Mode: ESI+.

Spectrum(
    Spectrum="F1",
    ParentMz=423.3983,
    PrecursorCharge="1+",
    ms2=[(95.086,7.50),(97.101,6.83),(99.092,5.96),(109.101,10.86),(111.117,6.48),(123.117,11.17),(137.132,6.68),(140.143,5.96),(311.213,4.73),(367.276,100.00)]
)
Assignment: Fragments with one fitting formula: 140.143 C9H18N+, 137.132 C10H17+, 123.117 C9H15+, 111.117 C8H15+, 109.101 C8H13+, 99.092 C5H11N2+, 97.101 C7H13+, 95.086 C7H11+. It comes off at 2315 s.

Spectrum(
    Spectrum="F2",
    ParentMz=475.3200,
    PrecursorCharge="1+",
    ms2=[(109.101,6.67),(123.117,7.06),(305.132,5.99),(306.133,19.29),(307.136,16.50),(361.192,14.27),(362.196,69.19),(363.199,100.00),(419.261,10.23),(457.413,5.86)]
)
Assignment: Fragments with one fitting formula: 123.117 C9H15+, 109.101 C8H13+. It comes off at 2323 s.

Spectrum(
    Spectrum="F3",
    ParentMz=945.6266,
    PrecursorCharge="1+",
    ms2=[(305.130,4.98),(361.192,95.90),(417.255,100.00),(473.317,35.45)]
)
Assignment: Best ion formula, uncertain: C58H91O6P2+. It comes off at 2329 s.
Ranked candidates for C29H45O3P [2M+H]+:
- bis(2,4-ditert-butylphenyl) methyl phosphite, COP(Oc1ccc(C(C)(C)C)cc1C(C)(C)C)Oc1ccc(C(C)(C)C)cc1C(C)(C)C: 0.29
- CC(C)(C)c1ccc(OP(C)(=O)Oc2ccc(C(C)(C)C)cc2C(C)(C)C)c(C(C)(C)C)c1: 0.11
- something else: 0.60

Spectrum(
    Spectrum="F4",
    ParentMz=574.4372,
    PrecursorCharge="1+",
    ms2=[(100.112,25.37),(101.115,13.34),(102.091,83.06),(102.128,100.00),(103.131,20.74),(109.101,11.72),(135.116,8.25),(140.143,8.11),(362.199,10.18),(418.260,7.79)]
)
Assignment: Fragments with one fitting formula: 140.143 C9H18N+, 135.116 C10H15+, 109.101 C8H13+, 102.128 C6H16N+, 100.112 C6H14N+. It comes off at 2330 s.

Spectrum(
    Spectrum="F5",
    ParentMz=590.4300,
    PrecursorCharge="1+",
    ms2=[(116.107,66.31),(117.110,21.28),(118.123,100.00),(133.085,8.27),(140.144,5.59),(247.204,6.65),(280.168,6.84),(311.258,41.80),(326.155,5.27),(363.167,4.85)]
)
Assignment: Fragments with one fitting formula: 140.144 C9H18N+, 118.123 C6H16NO+. It comes off at 2334 s.

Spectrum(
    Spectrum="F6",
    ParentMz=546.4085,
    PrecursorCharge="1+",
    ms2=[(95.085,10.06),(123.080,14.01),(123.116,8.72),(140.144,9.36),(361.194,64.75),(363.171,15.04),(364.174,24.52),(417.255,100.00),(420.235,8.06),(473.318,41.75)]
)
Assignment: Fragments with one fitting formula: 140.144 C9H18N+, 123.116 C9H15+, 95.085 C7H11+. It comes off at 2335 s.

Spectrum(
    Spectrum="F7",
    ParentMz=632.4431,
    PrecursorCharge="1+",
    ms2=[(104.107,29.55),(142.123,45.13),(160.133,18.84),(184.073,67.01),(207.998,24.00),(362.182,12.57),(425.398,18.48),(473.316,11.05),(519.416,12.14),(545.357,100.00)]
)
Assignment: Fragments with one fitting formula: 104.107 C5H14NO+. It comes off at 2343 s.

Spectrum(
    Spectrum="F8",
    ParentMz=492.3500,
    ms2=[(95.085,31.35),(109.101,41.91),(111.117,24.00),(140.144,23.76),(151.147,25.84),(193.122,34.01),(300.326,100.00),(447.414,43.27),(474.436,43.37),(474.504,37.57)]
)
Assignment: Fragments with one fitting formula: 140.144 C9H18N+, 111.117 C8H15+, 109.101 C8H13+, 95.085 C7H11+. It comes off at 2346 s.

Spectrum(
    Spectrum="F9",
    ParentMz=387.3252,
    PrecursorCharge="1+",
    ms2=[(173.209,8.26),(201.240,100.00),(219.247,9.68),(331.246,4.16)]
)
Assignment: Best ion formula, uncertain: C24H44NaO2+. Another ion of the same compound would help confirm this. Some main peaks are unassigned, so the spectrum may be mixed. It comes off at 2349 s.

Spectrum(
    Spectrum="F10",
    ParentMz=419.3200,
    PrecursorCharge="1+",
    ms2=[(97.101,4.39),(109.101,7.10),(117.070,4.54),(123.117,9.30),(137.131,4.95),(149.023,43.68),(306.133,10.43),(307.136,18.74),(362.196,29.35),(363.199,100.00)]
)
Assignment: Fragments with one fitting formula: 123.117 C9H15+, 109.101 C8H13+. It comes off at 2351 s.

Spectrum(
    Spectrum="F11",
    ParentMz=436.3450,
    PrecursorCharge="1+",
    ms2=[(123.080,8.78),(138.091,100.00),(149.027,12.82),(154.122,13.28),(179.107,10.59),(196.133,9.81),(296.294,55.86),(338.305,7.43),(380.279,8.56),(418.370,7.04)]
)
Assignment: Formula candidates: C23H50NO4S+, score 0.12. It comes off at 2353 s.

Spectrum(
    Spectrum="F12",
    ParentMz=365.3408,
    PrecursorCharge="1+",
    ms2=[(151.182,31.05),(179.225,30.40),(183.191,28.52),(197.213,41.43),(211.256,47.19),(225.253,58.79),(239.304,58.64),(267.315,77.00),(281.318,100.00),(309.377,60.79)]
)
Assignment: Best ion formula, uncertain: C24H45O2+. Some main peaks are unassigned, so the spectrum may be mixed. It comes off at 2357 s.

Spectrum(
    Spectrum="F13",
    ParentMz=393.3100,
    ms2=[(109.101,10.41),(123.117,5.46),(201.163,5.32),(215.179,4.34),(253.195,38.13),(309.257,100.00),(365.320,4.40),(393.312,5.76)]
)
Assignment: Formula candidates: C23H41N2O3+, score 0.21. Fragments with one fitting formula: 123.117 C9H15+, 109.101 C8H13+. It comes off at 2359 s.

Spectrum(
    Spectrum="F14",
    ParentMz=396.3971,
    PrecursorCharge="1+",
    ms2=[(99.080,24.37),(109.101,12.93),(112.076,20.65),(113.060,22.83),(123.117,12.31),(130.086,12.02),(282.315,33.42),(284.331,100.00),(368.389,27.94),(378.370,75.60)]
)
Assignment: Fragments with one fitting formula: 123.117 C9H15+, 109.101 C8H13+. It comes off at 2361 s.

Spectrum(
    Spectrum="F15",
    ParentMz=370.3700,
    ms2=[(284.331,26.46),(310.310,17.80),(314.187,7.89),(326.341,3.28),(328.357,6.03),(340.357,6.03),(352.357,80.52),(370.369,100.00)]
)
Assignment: Main product ions: 352.357 C23H46NO+, 310.310 C20H40NO+, 284.331 C19H42N+. Best ion formula, uncertain: C23H48NO2+. It comes off at 2364 s.

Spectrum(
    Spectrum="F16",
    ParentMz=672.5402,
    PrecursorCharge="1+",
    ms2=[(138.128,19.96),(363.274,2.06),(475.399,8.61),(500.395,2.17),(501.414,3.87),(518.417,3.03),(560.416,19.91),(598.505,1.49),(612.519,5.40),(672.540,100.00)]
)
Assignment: Reads as inorganic or metal-containing ion. A better scan would help confirm this. It comes off at 2369 s.

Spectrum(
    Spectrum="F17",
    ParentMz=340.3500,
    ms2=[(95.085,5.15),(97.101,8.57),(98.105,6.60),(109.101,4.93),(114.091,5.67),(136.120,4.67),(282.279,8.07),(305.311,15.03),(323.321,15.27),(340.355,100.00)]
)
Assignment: Fragments with one fitting formula: 109.101 C8H13+, 97.101 C7H13+, 95.085 C7H11+. It comes off at 2369 s.

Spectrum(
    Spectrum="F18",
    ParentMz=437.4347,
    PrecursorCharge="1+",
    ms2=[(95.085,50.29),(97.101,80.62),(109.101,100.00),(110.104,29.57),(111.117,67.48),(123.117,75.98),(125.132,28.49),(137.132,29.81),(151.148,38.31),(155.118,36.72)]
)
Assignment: Main product ions: 123.117 C9H15+, 111.117 C8H15+, 109.101 C8H13+, 97.101 C7H13+. Best ion formula, uncertain: C29H57O2+. It comes off at 2372 s.

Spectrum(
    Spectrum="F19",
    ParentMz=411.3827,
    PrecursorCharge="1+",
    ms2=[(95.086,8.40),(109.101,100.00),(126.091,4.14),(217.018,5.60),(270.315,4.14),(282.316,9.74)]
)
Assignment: Assigned ions: 109.101 C8H13+, 95.086 C7H11+. Best ion formula, uncertain: C26H51O3+. Class: Fatty Acyls. It comes off at 2374 s.

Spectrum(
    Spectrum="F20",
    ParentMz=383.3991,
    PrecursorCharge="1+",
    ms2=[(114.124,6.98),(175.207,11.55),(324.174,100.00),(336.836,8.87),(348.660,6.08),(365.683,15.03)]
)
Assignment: The ion is C24H51N2O+. A better scan would help confirm this. Some main peaks are unassigned, so the spectrum may be mixed. It comes off at 2377 s.

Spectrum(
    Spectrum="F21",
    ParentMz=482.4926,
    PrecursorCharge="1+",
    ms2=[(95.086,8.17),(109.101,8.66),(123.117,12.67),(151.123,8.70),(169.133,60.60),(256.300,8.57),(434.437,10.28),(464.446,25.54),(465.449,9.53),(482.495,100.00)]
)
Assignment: Fragments with one fitting formula: 151.123 C9H15N2+, 123.117 C9H15+, 109.101 C8H13+, 95.086 C7H11+. It comes off at 2379 s.

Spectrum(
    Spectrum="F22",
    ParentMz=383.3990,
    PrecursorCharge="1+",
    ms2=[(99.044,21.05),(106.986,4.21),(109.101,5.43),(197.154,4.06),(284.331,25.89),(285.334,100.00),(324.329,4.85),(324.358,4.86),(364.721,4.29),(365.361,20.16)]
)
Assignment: The ion is C24H51N2O+. A better scan would help confirm this. It comes off at 2380 s.

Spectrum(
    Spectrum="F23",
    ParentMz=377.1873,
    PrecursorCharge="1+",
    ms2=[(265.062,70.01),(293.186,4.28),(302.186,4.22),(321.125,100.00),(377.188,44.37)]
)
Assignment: Assigned ions: 321.125 C17H22O4P+, 265.062 C13H14O4P+. Best ion formula, uncertain: C21H30O4P+. Class: Organic phosphoric acids and derivatives. It comes off at 2386 s.
Ranked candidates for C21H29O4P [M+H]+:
- bis(4-tert-butylphenyl) methyl phosphate, COP(=O)(Oc1ccc(C(C)(C)C)cc1)Oc1ccc(C(C)(C)C)cc1: 0.13
- bis(2-tert-butylphenyl) methyl phosphate, COP(=O)(Oc1ccccc1C(C)(C)C)Oc1ccccc1C(C)(C)C: 0.04
- something else: 0.83

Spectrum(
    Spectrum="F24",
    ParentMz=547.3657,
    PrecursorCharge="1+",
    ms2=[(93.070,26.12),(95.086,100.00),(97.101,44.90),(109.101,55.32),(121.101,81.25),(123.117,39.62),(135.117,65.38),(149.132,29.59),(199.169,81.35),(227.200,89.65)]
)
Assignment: Formula candidates: C29H55O7S+, score 0.20. Fragments with one fitting formula: 149.132 C11H17+, 135.117 C10H15+, 123.117 C9H15+, 121.101 C9H13+, 109.101 C8H13+, 97.101 C7H13+, 95.086 C7H11+, 93.070 C7H9+. It comes off at 2388 s.

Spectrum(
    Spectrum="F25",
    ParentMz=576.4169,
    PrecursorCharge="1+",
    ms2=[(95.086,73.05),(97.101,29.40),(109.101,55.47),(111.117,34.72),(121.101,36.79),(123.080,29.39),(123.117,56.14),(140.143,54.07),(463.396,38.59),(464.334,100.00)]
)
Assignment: Fragments with one fitting formula: 140.143 C9H18N+, 123.117 C9H15+, 121.101 C9H13+, 111.117 C8H15+, 109.101 C8H13+, 97.101 C7H13+, 95.086 C7H11+. It comes off at 2391 s.

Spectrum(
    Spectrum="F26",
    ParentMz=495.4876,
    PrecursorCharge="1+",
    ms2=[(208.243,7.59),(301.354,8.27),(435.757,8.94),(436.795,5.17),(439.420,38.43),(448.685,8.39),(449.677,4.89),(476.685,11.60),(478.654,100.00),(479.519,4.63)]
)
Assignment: Best ion formula, uncertain: C31H63N2O2+. A better scan would help confirm this. Some main peaks are unassigned, so the spectrum may be mixed. It comes off at 2394 s.

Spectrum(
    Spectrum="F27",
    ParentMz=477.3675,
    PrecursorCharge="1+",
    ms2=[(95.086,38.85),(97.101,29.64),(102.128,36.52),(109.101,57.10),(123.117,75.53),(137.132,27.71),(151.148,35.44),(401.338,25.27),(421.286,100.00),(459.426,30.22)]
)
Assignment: Fragments with one fitting formula: 151.148 C11H19+, 137.132 C10H17+, 123.117 C9H15+, 109.101 C8H13+, 102.128 C6H16N+, 97.101 C7H13+, 95.086 C7H11+. It comes off at 2394 s.

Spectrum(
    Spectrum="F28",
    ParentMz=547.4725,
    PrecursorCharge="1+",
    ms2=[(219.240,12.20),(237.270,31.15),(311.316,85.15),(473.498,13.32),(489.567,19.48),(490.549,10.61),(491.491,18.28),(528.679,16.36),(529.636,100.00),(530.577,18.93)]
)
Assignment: The ion is C35H63O4+. A better scan would help confirm this. It comes off at 2397 s.

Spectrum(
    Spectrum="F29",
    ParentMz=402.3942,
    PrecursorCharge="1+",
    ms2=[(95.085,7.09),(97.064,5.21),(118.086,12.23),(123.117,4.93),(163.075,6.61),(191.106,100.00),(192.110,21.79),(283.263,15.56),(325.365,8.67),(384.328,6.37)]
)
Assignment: Best ion formula, uncertain: C24H52NO3+. A better scan would help confirm this. It comes off at 2399 s.

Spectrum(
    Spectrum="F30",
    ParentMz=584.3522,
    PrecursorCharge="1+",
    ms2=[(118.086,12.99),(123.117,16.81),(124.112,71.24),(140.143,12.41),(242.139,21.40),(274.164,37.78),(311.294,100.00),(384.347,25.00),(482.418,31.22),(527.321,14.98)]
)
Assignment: Formula candidates: C29H50N3O9+, score 0.17. Fragments with one fitting formula: 140.143 C9H18N+, 124.112 C8H14N+, 123.117 C9H15+, 118.086 C5H12NO2+. It comes off at 2400 s.

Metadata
Species: Homo sapiens
Instrument: LTQ Orbitrap Velos
Material: primary human airway epithelial cells
Method: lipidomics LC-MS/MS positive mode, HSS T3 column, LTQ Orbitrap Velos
Treatment: mock infection
Time: 48 h
Title: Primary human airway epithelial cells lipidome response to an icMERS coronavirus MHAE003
